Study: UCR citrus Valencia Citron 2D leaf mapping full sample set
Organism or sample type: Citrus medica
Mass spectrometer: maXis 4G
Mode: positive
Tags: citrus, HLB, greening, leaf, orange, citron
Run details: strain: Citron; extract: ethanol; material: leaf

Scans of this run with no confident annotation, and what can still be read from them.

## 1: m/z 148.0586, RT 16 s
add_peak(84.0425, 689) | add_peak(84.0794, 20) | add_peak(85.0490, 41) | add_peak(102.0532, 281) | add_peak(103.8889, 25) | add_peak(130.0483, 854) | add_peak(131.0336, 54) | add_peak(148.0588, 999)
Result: Precursor loses H2O to 130.0483, CH2O2 to 102.0532, CH2O2 + H2O to 84.0425. Formula: undetermined. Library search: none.

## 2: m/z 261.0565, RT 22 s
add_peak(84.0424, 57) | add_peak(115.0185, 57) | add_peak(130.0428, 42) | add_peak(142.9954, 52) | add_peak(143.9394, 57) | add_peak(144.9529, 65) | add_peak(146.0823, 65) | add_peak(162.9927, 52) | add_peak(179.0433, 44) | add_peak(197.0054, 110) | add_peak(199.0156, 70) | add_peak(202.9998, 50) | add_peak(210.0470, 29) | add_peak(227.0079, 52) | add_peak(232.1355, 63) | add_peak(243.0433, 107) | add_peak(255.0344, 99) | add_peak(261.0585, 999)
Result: Ion formula probably C8H14NaO8+. This scan alone may not settle the call.

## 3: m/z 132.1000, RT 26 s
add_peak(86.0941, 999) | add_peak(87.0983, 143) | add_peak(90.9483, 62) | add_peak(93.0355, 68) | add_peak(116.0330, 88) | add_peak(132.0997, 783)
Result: Precursor loses CH2O2 to 86.0941. Formula: undetermined. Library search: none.

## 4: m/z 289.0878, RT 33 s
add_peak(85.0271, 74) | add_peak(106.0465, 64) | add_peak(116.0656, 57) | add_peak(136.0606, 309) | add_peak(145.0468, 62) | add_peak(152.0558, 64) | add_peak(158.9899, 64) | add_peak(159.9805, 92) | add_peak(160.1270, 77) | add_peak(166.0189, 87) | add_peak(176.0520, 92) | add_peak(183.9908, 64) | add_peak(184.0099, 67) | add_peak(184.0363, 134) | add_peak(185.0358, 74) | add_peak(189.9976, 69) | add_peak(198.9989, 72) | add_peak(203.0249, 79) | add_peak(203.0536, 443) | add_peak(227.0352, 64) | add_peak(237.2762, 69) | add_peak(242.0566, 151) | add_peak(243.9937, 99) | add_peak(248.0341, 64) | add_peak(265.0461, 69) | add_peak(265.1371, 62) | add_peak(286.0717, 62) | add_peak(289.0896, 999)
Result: Ion formula probably C10H18NaO8+. This scan alone may not settle the call.

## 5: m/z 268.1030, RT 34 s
add_peak(85.0275, 184) = C4H5O2+ | add_peak(105.0542, 37) | add_peak(117.0293, 39) | add_peak(127.0358, 30) | add_peak(136.0605, 999) | add_peak(137.0593, 43) | add_peak(145.0501, 235) | add_peak(150.0642, 34) | add_peak(163.0475, 28) | add_peak(201.1496, 73) | add_peak(203.0076, 67) | add_peak(223.9879, 71) | add_peak(231.1553, 30) | add_peak(268.1016, 237) = C10H14N5O4+ precursor
Result: [M+H]+ of C10H13N5O4; a weak lead is Adenosine, Nc1ncnc2c1ncn2C1OC(CO)C(O)C1O or something close to it.
Possible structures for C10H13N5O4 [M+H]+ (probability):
- Adenosine, Nc1ncnc2c1ncn2C1OC(CO)C(O)C1O (0.50)
- other (0.50)

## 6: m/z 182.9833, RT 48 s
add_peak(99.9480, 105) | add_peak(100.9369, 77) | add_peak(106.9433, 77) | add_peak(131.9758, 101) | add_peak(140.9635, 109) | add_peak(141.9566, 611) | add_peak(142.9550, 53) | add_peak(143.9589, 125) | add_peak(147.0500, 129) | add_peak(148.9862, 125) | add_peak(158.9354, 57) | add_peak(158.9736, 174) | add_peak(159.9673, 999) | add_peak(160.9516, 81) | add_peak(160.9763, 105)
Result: Reads as inorganic or metal-containing ion. This scan alone may not settle the call.

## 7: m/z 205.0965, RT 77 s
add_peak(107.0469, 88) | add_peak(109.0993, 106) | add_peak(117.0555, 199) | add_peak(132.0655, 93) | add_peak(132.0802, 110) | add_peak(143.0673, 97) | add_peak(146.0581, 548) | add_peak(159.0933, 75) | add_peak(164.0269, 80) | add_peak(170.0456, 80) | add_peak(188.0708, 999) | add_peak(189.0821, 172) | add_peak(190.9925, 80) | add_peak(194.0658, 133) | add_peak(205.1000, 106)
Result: Ion formula C11H13N2O2+; adduct and structure open. This scan alone may not settle the call.

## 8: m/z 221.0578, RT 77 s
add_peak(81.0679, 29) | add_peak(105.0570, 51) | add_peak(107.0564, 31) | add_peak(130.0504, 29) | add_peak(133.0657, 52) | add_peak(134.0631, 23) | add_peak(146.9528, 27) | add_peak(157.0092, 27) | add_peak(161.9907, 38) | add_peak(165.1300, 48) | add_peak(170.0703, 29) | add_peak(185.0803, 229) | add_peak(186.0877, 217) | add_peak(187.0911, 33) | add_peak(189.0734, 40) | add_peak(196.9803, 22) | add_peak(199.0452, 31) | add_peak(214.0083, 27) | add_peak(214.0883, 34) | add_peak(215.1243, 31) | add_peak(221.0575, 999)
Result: Ion formula C10H10ClN4+; adduct and structure open. This scan alone may not settle the call.

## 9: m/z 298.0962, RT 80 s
add_peak(84.0435, 113) = C4H6NO+ | add_peak(136.0608, 999) = C5H6N5+ | add_peak(137.0583, 39) | add_peak(148.0392, 68) = C8H6NO2+ | add_peak(163.0427, 68) = C6H11O3S+ | add_peak(207.0801, 89) | add_peak(298.0944, 273) = C11H16N5O3S+ precursor
Result: [M+H]+ of C11H15N5O3S; a weak lead is 5'-methylthioadenosine, CSCC1OC(n2cnc3c(N)ncnc32)C(O)C1O or something close to it.
Possible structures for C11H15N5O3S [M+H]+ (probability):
- 5'-methylthioadenosine, CSCC1OC(n2cnc3c(N)ncnc32)C(O)C1O (0.49)
- CSC1C(O)C(CO)OC1n1cnc2c(N)ncnc21 (0.07)
- CSC1C(CO)OC(n2cnc3c(N)ncnc32)C1O (0.06)
- 2-(6-aminopurin-9-yl)-5-(1-sulfanylethyl)oxolane-3,4-diol, CC(S)C1OC(n2cnc3c(N)ncnc32)C(O)C1O (0.03)
- other (0.35)

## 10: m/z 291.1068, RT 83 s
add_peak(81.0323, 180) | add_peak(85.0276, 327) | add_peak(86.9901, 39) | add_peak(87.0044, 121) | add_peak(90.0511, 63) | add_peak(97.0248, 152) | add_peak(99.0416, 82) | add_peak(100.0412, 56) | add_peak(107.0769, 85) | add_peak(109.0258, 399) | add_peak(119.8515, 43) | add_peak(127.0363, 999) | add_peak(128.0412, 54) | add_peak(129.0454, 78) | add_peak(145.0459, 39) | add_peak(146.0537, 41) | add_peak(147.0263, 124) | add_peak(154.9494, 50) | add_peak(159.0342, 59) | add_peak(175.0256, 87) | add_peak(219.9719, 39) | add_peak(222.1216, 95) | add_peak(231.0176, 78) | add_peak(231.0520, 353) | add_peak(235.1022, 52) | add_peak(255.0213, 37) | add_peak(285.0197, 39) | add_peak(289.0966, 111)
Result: Ion formula probably C12H19O8+. This scan alone may not settle the call. Much of the strong signal is not assigned to this ion.

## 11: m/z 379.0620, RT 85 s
add_peak(121.0634, 56) | add_peak(153.0411, 64) | add_peak(166.0486, 92) | add_peak(169.0286, 72) | add_peak(200.0351, 96) | add_peak(209.0218, 100) | add_peak(220.9552, 119) | add_peak(232.0617, 72) | add_peak(233.0284, 386) = C8H9O8+ | add_peak(234.0270, 111) | add_peak(249.9946, 68) | add_peak(257.0325, 48) | add_peak(315.1050, 72) | add_peak(335.1680, 76) | add_peak(338.1281, 56) | add_peak(358.8182, 103) | add_peak(360.0753, 76) | add_peak(379.0652, 999) = C15H16NaO10+ precursor
Result: [M+Na]+ of C15H16O10; a weak lead is Coumaroyl + C6H9O8, O=C(C=Cc1ccc(O)cc1)OC(C(=O)O)C(O)C(O)C(O)C(=O)O or something close to it. This scan alone may not settle the call.
Possible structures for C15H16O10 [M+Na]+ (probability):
- Coumaroyl + C6H9O8, O=C(C=Cc1ccc(O)cc1)OC(C(=O)O)C(O)C(O)C(O)C(=O)O (0.25)
- other (0.75)

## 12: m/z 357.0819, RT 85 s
add_peak(118.9730, 130) | add_peak(147.0430, 999) = C9H7O2+ | add_peak(148.0487, 130) | add_peak(150.0154, 69) | add_peak(193.1227, 94) | add_peak(194.0067, 73) | add_peak(246.1455, 49)
Result: [M+H]+ of C15H16O10; a weak lead is Coumaroyl + C6H9O8, O=C(C=Cc1ccc(O)cc1)OC(C(=O)O)C(O)C(O)C(O)C(=O)O or something close to it. This ion alone may not settle the call.

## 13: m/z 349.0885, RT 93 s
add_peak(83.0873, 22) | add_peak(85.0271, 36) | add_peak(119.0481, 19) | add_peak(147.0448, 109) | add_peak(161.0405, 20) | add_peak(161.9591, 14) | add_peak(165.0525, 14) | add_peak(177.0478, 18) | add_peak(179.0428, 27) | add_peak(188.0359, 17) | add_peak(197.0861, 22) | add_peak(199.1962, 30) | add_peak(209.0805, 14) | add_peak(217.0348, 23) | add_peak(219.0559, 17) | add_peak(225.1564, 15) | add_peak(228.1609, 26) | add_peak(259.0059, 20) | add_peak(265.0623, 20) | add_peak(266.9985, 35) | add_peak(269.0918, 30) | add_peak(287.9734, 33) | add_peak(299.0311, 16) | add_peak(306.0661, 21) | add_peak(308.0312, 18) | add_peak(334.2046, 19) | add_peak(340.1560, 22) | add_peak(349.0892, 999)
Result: Ion formula probably C15H18NaO8+. This scan alone may not settle the call.

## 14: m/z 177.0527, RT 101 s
add_peak(78.0443, 76) | add_peak(89.0383, 51) = C7H5+ | add_peak(117.0324, 84) = C8H5O+ | add_peak(134.0050, 49) | add_peak(134.0336, 157) | add_peak(140.0474, 76) | add_peak(145.0255, 230) = C7H6NaO2+ | add_peak(146.0316, 135) | add_peak(157.9996, 54) | add_peak(177.0530, 999) = C8H10NaO3+ precursor
Result: Ion formula probably C8H10NaO3+. Possibly formed in the source.

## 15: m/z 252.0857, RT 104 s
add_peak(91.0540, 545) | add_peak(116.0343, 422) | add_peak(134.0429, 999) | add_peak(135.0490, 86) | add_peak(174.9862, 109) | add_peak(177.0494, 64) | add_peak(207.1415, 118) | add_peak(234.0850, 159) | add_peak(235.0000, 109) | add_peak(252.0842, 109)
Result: Ion formula C12H14NO5+; adduct and structure open. This scan alone may not settle the call. Much of the strong signal is not assigned to this ion.

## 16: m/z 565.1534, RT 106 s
add_peak(75.0416, 49) | add_peak(145.0292, 56) = C9H5O2+ | add_peak(165.0137, 64) | add_peak(177.0509, 73) | add_peak(189.0756, 62) = C8H13O5+ | add_peak(205.0572, 51) | add_peak(218.9736, 51) | add_peak(239.0707, 54) = C15H11O3+ | add_peak(257.0607, 54) | add_peak(267.0658, 107) = C16H11O4+ | add_peak(271.0557, 92) | add_peak(283.0734, 71) = C20H11O2+ | add_peak(284.0616, 260) | add_peak(295.0621, 75) | add_peak(311.0522, 66) = C17H11O6+ | add_peak(313.0689, 999) = C17H13O6+ | add_peak(323.0775, 92) = C15H15O8+ | add_peak(337.0723, 159) = C19H13O6+ | add_peak(367.0925, 62) = C24H15O4+ | add_peak(379.0870, 69) = C14H19O12+ | add_peak(398.0936, 58) | add_peak(415.0960, 129) | add_peak(416.1017, 118) | add_peak(417.0999, 64) = C17H21O12+ | add_peak(433.1142, 778) = C21H21O10+ | add_peak(434.1190, 195) | add_peak(435.1119, 66) = C17H23O13+ | add_peak(565.1535, 549) = C26H29O14+ precursor
Result: [M+H]+ of C26H28O14; a weak lead is O=c1cc(-c2ccc(O)cc2)oc2c(C3OC(CO)C(O)C(O)C3OC3OC(CO)C(O)C3O)c(O)cc(O)c12 or something close to it.
Possible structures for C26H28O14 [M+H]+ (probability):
- Isovitexin 2''-O-arabinoside, O=c1cc(-c2ccc(O)cc2)oc2cc(O)c(C3OC(CO)C(O)C(O)C3OC3OCC(O)C(O)C3O)c(O)c12 (0.10)
- O=c1cc(-c2ccc(O)cc2)oc2c(C3OC(CO)C(O)C(O)C3OC3OCC(O)C(O)C3O)c(O)cc(O)c12 (0.06)
- O=c1cc(-c2ccc(O)cc2)oc2c(C3OC(CO)C(O)C(O)C3OC3OC(CO)C(O)C3O)c(O)cc(O)c12 (0.04)
- other (0.80)

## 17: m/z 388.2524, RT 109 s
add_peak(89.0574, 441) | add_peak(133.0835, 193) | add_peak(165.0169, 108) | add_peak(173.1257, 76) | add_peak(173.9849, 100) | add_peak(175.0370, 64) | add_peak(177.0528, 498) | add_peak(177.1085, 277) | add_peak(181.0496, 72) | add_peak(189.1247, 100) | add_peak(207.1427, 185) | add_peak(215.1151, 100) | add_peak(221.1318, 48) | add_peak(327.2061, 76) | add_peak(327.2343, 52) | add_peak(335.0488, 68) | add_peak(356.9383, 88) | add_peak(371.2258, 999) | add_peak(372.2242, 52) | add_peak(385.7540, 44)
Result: Ion formula C16H38NO9+; adduct and structure open. This scan alone may not settle the call.

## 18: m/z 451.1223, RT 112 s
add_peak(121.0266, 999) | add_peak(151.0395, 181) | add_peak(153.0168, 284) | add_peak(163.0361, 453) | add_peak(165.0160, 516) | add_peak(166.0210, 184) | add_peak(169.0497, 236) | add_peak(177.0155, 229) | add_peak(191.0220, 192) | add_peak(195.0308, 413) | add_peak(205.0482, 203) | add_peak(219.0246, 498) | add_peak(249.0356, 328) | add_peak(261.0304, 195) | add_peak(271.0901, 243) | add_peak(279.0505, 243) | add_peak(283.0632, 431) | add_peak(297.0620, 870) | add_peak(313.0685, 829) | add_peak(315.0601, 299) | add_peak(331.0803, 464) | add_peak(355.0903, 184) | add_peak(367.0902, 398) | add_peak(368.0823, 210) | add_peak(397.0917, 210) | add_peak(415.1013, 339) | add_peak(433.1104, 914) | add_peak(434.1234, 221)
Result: Ion formula C21H23O11+; adduct and structure open. This scan alone may not settle the call.

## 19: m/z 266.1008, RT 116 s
add_peak(84.0406, 136) | add_peak(85.0281, 44) = C4H5O2+ | add_peak(91.0527, 199) = C7H7+ | add_peak(102.0540, 30) | add_peak(102.0652, 39) | add_peak(111.0789, 30) | add_peak(111.9809, 35) | add_peak(117.0952, 34) | add_peak(127.0929, 35) | add_peak(130.0487, 999) = C5H8NO3+ | add_peak(147.0445, 36) | add_peak(148.0585, 369) | add_peak(149.0597, 32) | add_peak(156.0292, 34) | add_peak(168.8582, 30) | add_peak(181.0351, 42) | add_peak(192.0309, 38) | add_peak(198.0480, 48) | add_peak(219.0085, 36) | add_peak(220.1024, 34) | add_peak(221.1267, 36) | add_peak(230.8694, 32) | add_peak(233.0192, 34) | add_peak(235.0521, 30) | add_peak(248.0959, 32) | add_peak(251.0195, 32) | add_peak(254.0446, 34) | add_peak(264.0768, 39)
Result: Ion C13H16NO5+, likely [M+H]+ of C13H15NO5; structure open. This scan alone may not settle the call.
Possible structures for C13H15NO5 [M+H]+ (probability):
- N-Phenylacetylglutamic acid, O=C(O)CCC(NC(=O)Cc1ccccc1)C(=O)O (0.31)
- CC(C(=O)O)C(NC(=O)Cc1ccccc1)C(=O)O (in silico) (0.05)
- other (0.64)
